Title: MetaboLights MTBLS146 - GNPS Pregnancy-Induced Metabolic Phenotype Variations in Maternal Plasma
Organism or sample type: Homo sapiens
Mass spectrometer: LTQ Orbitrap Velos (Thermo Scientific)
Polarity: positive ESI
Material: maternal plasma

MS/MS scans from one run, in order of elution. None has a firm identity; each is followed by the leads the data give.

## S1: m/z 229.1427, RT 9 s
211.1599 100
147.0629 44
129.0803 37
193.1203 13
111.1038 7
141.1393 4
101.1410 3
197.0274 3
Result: Ion formula probably C12H21O4+. This scan alone may not settle the call. Much of the strong signal is not assigned to this ion.

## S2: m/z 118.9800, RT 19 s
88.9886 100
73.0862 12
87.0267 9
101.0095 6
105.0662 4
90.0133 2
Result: Likely inorganic or metal-containing ion. This scan alone may not settle the call. Estimated probability 0.78.

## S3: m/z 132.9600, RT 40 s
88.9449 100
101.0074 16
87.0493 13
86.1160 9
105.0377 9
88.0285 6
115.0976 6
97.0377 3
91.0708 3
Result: Likely inorganic or metal-containing ion. This scan alone may not settle the call. Estimated probability 0.78.

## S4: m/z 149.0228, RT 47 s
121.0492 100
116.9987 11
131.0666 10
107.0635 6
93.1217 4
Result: Ion formula probably C8H5O3+. This scan alone may not settle the call. Much of the strong signal is not assigned to this ion.

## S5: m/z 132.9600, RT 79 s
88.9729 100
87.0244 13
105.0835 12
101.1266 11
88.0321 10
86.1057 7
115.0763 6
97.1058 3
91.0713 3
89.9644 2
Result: Likely inorganic or metal-containing ion. This scan alone may not settle the call. Estimated probability 0.78.

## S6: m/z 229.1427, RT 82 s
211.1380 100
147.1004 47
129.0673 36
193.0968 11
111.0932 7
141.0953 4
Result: Composition C12H21O4+; not identified further. This scan alone may not settle the call. Much of the strong signal is not assigned to this ion.

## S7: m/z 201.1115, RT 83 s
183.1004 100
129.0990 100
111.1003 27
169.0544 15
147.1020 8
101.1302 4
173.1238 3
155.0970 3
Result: Ion formula probably C10H17O4+. This scan alone may not settle the call.

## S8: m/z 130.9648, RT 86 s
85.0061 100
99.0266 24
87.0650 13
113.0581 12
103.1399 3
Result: Likely inorganic or metal-containing ion. This scan alone may not settle the call. Estimated probability 0.77.
